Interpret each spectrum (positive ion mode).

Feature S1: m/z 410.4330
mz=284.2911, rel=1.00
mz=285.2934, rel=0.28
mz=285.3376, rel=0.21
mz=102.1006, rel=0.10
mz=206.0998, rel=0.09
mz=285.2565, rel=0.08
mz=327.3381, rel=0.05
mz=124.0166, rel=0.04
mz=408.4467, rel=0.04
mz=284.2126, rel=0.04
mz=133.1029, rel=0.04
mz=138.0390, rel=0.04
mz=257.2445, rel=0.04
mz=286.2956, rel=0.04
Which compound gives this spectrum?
The ion is C27H56NO+. A better scan would help confirm this. Some main peaks are unassigned, so the spectrum may be mixed. Retention time: 9.6 min.

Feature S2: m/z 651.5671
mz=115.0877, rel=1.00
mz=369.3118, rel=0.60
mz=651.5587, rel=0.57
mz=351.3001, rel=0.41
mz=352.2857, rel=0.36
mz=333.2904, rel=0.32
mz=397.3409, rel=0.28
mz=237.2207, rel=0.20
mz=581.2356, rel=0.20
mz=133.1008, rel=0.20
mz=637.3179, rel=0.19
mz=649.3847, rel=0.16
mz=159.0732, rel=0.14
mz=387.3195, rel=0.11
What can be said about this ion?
Low-mass fragments fit 133.1008 C10H13+, 115.0877 C5H11N2O+. Ranked ion formulas (unconfirmed): C39H75N2O5+ 0.22. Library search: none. Retention time: 7.7 min.

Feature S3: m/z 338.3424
mz=256.2633, rel=1.00, assignment=C16H34NO+ (C6H10 lost)
mz=338.3456, rel=0.22
mz=257.2608, rel=0.10
mz=224.1280, rel=0.07
mz=258.2704, rel=0.06
mz=239.2453, rel=0.05
mz=97.0992, rel=0.05
mz=322.3170, rel=0.05
mz=116.9708, rel=0.04
Identity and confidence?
C22H44NO+; most likely C22H43NO as [M+H]+. No structure assigned. A better scan would help confirm this. Retention time: 9.1 min.
Candidates for C22H43NO [M+H]+, with the chance of each: N-cyclohexylhexadecanamide, CCCCCCCCCCCCCCCC(=O)NC1CCCCC1 0.24 | something else 0.76

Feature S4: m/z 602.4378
mz=602.4351, rel=1.00, assignment=C34H61NNaO6+ (precursor)
mz=490.3227, rel=0.30
mz=490.2811, rel=0.17
mz=600.4463, rel=0.16
mz=491.3226, rel=0.12
mz=488.2987, rel=0.07, assignment=C26H43NNaO6+ (C8H18 lost)
mz=492.3427, rel=0.06
mz=378.1685, rel=0.06
mz=581.4435, rel=0.05
mz=222.1123, rel=0.05, assignment=C12H16NO3+
mz=489.2742, rel=0.04
mz=416.2406, rel=0.04, assignment=C22H35NNaO5+ (C12H26O lost)
mz=121.0992, rel=0.04
mz=558.0266, rel=0.04
Best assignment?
Best ion formula, uncertain: C34H61NNaO6+. A better scan would help confirm this. Retention time: 8.9 min.

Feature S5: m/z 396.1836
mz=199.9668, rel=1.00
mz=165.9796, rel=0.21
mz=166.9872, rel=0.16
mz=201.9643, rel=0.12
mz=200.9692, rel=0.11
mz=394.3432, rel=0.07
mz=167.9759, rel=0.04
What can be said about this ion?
Best ion formula, uncertain: C21H34NS3+. A better scan would help confirm this. Some main peaks are unassigned, so the spectrum may be mixed. Retention time: 9.1 min.

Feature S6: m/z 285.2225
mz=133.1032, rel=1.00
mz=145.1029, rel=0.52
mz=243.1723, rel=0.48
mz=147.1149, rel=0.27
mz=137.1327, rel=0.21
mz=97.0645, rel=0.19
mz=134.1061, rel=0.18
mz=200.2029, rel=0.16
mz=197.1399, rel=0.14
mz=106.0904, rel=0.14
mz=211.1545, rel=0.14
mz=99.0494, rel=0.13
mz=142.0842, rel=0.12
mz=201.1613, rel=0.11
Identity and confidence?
Best ion formula, uncertain: C20H29O+. A better scan would help confirm this. Some main peaks are unassigned, so the spectrum may be mixed. Retention time: 7.1 min.

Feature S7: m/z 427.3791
mz=203.1284, rel=1.00, assignment=C10H19O4+
mz=139.1126, rel=0.92, assignment=C9H15O+
mz=185.1194, rel=0.92
mz=140.1157, rel=0.35
mz=121.1004, rel=0.27, assignment=C9H13+
mz=186.1203, rel=0.17
mz=149.0936, rel=0.12
mz=165.0921, rel=0.11
mz=167.1082, rel=0.09
mz=185.0730, rel=0.09
mz=97.0673, rel=0.07
mz=204.1264, rel=0.07
mz=111.1181, rel=0.07
mz=107.0950, rel=0.05
What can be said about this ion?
C26H51O4+; most likely C26H50O4 as [M+H]+. No structure assigned. A better scan would help confirm this. Retention time: 9.2 min.
Candidates for C26H50O4 [M+H]+, with the chance of each: Dioctyl sebacate, CCCCCCCCOC(=O)CCCCCCCCC(=O)OCCCCCCCC 0.07 | bis (2ethylhexyl) sebacate, CCCCC(CC)COC(=O)CCCCCCCCC(=O)OCC(CC)CCCC 0.03 | something else 0.90

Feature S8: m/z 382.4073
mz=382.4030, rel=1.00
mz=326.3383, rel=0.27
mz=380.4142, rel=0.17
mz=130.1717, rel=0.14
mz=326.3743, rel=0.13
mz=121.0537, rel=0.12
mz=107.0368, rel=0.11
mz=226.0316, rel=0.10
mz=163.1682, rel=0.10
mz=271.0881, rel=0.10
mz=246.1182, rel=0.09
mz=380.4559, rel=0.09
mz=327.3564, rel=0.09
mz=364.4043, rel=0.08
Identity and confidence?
Best ion formula, uncertain: C25H52NO+. A better scan would help confirm this. Retention time: 9.6 min.

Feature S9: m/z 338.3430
mz=256.2638, rel=1.00, assignment=C16H34NO+ (C6H10 lost)
mz=257.2684, rel=0.23
mz=338.3410, rel=0.12, assignment=C22H44NO+ (precursor)
mz=98.0998, rel=0.05
mz=239.2737, rel=0.05, assignment=C17H35+ (C5H9NO lost)
mz=102.0916, rel=0.05, assignment=C5H12NO+
mz=258.2659, rel=0.04
mz=256.2318, rel=0.04
Annotation?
C22H44NO+; most likely C22H43NO as [M+H]+. No structure assigned. A better scan would help confirm this. Retention time: 9.1 min.
Candidates for C22H43NO [M+H]+, with the chance of each: N-cyclohexylhexadecanamide, CCCCCCCCCCCCCCCC(=O)NC1CCCCC1 0.31 | something else 0.69

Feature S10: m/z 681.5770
mz=115.0860, rel=1.00, assignment=C5H11N2O+
mz=385.3083, rel=0.79, assignment=C21H41N2O4+
mz=681.5713, rel=0.77, assignment=C40H77N2O6+ (precursor)
mz=582.2432, rel=0.38
mz=581.2444, rel=0.33
mz=349.2826, rel=0.30, assignment=C21H37N2O2+
mz=403.3174, rel=0.27, assignment=C21H43N2O5+
mz=367.2907, rel=0.27
mz=368.2821, rel=0.27
mz=159.0780, rel=0.26
mz=404.3263, rel=0.19
mz=393.0731, rel=0.18
mz=121.0993, rel=0.16
mz=173.0892, rel=0.14
Which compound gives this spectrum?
Best ion formula, uncertain: C40H77N2O6+. Retention time: 7.7 min.
Candidates for C40H76N2O6 [M+H]+, with the chance of each: CCCCCCCCCCCCCC(CC(=O)NC(CCCN)C(=O)O)OC(=O)C(O)CCCCCCCCC1CC1CCCCCC 0.20 | CCCCCCCCCCCCCC(CC(=O)NC(CCCN)C(=O)O)OC(=O)CC(O)CCCCCCCC1CC1CCCCCC 0.06 | something else 0.74

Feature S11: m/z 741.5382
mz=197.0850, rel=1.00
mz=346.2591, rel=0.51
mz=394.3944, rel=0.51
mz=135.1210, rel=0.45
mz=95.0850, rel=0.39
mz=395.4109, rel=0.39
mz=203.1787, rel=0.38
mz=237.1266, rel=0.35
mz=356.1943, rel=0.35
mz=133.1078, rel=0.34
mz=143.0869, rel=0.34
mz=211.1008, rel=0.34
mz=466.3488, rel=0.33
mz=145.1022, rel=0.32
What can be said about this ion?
Low-mass fragments fit 95.0850 C7H11+. No confident formula. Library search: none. Retention time: 9.4 min.

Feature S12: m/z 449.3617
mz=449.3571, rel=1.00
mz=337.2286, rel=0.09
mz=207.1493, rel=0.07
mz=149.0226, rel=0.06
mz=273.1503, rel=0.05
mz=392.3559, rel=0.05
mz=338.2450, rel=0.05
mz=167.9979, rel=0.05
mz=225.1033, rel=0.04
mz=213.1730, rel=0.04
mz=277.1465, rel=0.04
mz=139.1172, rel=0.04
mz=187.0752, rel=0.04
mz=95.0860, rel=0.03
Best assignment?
Best ion formula, uncertain: C26H50NaO4+. This ion alone may not settle the call. Retention time: 9.2 min.

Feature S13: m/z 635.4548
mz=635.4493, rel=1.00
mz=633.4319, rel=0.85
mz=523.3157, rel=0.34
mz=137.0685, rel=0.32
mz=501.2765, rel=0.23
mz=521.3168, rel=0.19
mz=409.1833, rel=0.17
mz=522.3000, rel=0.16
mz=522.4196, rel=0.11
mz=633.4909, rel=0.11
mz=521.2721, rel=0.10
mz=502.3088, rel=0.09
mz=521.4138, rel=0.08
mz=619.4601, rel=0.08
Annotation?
No confident formula. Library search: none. Retention time: 9.3 min.

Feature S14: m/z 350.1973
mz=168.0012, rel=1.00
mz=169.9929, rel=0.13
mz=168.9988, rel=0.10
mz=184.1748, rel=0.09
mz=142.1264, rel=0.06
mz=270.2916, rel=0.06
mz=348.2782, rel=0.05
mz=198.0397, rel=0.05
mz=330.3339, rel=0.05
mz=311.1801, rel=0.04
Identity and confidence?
Best ion formula, uncertain: C20H32NS2+. A better scan would help confirm this. Retention time: 9.0 min.

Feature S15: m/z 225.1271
mz=147.0801, rel=1.00, assignment=C10H11O+ (C6H6 lost)
mz=119.0847, rel=0.27, assignment=C9H11+ (C7H6O lost)
mz=128.0621, rel=0.22
mz=129.0677, rel=0.20
mz=132.0542, rel=0.13
mz=107.0466, rel=0.10
mz=148.0847, rel=0.10
mz=147.1103, rel=0.09
mz=117.0662, rel=0.08
mz=120.0882, rel=0.08
mz=155.0626, rel=0.07
mz=115.0581, rel=0.05
Identity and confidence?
Best ion formula, uncertain: C16H17O+. This spectrum alone may not be enough to confirm it. Retention time: 6.8 min.

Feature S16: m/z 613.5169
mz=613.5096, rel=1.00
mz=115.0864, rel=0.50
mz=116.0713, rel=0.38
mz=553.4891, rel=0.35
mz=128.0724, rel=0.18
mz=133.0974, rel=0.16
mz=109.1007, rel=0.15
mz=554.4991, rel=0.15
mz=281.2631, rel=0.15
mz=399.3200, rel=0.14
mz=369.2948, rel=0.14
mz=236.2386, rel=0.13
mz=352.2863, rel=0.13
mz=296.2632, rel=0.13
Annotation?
Low-mass fragments fit 116.0713 C5H10NO2+, 115.0864 C5H11N2O+, 109.1007 C8H13+. No confident formula. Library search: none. Retention time: 7.3 min.

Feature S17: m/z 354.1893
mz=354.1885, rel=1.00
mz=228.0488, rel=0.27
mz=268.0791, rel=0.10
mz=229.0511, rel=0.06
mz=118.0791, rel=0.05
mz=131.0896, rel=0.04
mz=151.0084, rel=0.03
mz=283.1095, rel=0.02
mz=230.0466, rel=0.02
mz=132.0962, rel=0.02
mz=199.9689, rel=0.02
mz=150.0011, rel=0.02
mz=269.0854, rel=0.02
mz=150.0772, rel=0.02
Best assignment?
Ranked ion formulas (unconfirmed): C22H28NOS+ 0.14. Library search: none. Retention time: 8.3 min.

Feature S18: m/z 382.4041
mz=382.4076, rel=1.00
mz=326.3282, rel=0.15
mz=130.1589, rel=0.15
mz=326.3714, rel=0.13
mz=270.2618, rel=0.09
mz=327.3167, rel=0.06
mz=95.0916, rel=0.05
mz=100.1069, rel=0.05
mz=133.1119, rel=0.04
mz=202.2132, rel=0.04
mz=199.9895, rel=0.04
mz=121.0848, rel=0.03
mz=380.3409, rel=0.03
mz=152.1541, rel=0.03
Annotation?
Low-mass fragments fit 130.1589 C8H20N+, 121.0848 C5H13O3+. No confident formula. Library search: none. Retention time: 9.6 min.

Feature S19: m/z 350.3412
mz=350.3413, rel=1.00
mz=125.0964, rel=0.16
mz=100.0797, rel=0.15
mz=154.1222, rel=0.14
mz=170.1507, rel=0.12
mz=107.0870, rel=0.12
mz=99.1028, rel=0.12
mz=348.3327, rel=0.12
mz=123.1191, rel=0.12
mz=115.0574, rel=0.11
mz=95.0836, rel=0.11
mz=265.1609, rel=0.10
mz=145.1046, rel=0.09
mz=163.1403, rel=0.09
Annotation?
Best ion formula, uncertain: C23H44NO+. Retention time: 8.2 min.

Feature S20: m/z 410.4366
mz=284.2927, rel=1.00, assignment=C18H38NO+ (C9H18 lost)
mz=326.3300, rel=0.35
mz=285.2895, rel=0.32
mz=285.2525, rel=0.12
mz=408.4028, rel=0.09
mz=327.3771, rel=0.08
mz=327.3431, rel=0.08
mz=408.4275, rel=0.07
mz=286.2596, rel=0.07
mz=206.0870, rel=0.07
mz=327.3058, rel=0.06
mz=408.3650, rel=0.06
mz=326.2880, rel=0.06
mz=102.0926, rel=0.05
Which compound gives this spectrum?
Best ion formula, uncertain: C27H56NO+. A better scan would help confirm this. Retention time: 9.6 min.
Candidates for C27H55NO [M+H]+, with the chance of each: N-(7-methyloctyl)octadecanamide, CCCCCCCCCCCCCCCCCC(=O)NCCCCCCC(C)C 0.11 | N-nonyloctadecanamide, CCCCCCCCCCCCCCCCCC(=O)NCCCCCCCCC 0.10 | something else 0.79

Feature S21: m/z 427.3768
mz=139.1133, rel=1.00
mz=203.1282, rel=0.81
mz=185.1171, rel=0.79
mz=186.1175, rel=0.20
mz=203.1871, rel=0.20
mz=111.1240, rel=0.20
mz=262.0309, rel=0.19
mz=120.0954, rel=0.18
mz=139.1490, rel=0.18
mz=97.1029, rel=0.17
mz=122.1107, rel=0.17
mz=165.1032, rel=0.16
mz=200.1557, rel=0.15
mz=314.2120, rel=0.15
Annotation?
C26H51O4+; most likely C26H50O4 as [M+H]+. No structure assigned. Some main peaks are unassigned, so the spectrum may be mixed. Retention time: 9.2 min.

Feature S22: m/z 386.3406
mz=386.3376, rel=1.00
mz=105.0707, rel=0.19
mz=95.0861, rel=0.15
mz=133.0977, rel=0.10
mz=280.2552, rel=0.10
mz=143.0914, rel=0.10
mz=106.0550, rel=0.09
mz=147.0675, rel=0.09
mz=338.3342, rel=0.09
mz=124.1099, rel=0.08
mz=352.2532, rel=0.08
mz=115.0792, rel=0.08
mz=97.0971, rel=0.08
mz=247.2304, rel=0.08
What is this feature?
Best ion formula, uncertain: C26H44NO+. A better scan would help confirm this. Retention time: 8.4 min.

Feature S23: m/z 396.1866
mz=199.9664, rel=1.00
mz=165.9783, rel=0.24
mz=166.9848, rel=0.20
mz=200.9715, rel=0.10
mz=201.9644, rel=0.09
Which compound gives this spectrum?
Best ion formula, uncertain: C21H34NS3+. A better scan would help confirm this. Some main peaks are unassigned, so the spectrum may be mixed. Retention time: 9.1 min.

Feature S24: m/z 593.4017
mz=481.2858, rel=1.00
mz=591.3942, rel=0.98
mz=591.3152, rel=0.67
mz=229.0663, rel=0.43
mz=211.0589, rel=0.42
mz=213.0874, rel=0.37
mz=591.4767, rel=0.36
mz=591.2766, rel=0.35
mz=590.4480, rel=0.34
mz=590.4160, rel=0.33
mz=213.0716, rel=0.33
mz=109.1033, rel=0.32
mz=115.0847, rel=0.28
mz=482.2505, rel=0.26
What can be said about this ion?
Best ion formula, uncertain: C32H58NaO8+. A better scan would help confirm this. Retention time: 8.7 min.

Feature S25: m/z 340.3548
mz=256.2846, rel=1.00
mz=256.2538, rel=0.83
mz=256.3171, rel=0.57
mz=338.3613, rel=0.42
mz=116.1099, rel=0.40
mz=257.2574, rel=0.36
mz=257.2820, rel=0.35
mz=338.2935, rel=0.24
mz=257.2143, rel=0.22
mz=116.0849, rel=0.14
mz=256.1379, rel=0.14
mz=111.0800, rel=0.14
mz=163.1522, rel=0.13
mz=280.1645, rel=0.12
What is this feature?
Best ion formula, uncertain: C22H46NO+. A better scan would help confirm this. Retention time: 9.1 min.

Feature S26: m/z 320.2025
mz=105.0695, rel=1.00, assignment=C8H9+
mz=167.9980, rel=0.16
mz=147.0793, rel=0.14, assignment=C10H11O+ (C12H15N lost)
mz=171.0660, rel=0.10
mz=133.1018, rel=0.09, assignment=C10H13+ (C12H13NO lost)
mz=109.0995, rel=0.08
mz=180.0756, rel=0.08
mz=225.1241, rel=0.07
mz=104.8516, rel=0.07
mz=102.8538, rel=0.07
mz=169.0166, rel=0.07
mz=185.1329, rel=0.07, assignment=C14H17+ (C8H9NO lost)
mz=132.0368, rel=0.06
mz=281.2176, rel=0.06
Annotation?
C22H26NO+; most likely C22H22O as [M+NH4]+. No structure assigned. A better scan would help confirm this. Retention time: 6.8 min.
Candidates for C22H22O [M+NH4]+, with the chance of each: 3,4-bis(1-phenylethyl)phenol, CC(c1ccccc1)c1ccc(O)cc1C(C)c1ccccc1 0.15 | 3,5-bis(1-phenylethyl)phenol, CC(c1ccccc1)c1cc(O)cc(C(C)c2ccccc2)c1 0.06 | something else 0.79

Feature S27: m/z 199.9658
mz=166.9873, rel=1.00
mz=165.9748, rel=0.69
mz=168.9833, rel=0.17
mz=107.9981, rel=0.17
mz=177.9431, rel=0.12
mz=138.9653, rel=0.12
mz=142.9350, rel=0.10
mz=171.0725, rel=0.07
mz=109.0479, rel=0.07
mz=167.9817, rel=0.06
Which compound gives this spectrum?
Best ion formula, uncertain: C7H6NS3+. This spectrum alone may not be enough to confirm it. Some main peaks are unassigned, so the spectrum may be mixed. Retention time: 8.1 min.

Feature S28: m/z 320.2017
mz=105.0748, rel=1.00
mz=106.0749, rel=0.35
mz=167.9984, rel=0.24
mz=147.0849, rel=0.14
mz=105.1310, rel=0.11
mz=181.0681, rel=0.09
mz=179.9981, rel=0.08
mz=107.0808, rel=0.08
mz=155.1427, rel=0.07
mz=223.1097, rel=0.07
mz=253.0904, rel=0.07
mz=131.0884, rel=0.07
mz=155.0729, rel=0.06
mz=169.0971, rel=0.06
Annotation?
The ion is C22H26NO+. A better scan would help confirm this. Some main peaks are unassigned, so the spectrum may be mixed. Retention time: 6.8 min.

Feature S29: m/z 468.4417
mz=368.3521, rel=1.00, assignment=C23H46NO2+ (C6H12O lost)
mz=468.4379, rel=0.47, assignment=C29H58NO3+ (precursor)
mz=311.2976, rel=0.39
mz=312.2982, rel=0.35
mz=369.3520, rel=0.21, assignment=C27H45+ (C2H13NO3 lost)
mz=102.0894, rel=0.15
mz=328.3176, rel=0.13, assignment=C20H42NO2+ (C9H16O lost)
mz=412.3711, rel=0.05
mz=329.3226, rel=0.05
mz=128.1103, rel=0.05
mz=139.0774, rel=0.04
mz=368.2994, rel=0.04
What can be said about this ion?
The ion is C29H58NO3+. A better scan would help confirm this. Retention time: 7.3 min.

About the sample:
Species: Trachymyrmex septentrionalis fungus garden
Instrument: maXis
Preparation in this study: Fungus garden extracted with DCM:MeOH 2:1; UPLC on Kinetex 1.7 um C18 column (50x2.1 mm) with maXis Q-TOF (Bruker) ESI MS/MS.
This injection: material: fungus garden; extract: DCM:MeOH 2:1; method: C18 UHPLC, maXis Q-TOF ESI
Study: 20180213 NSF FGA metadata MassIVE
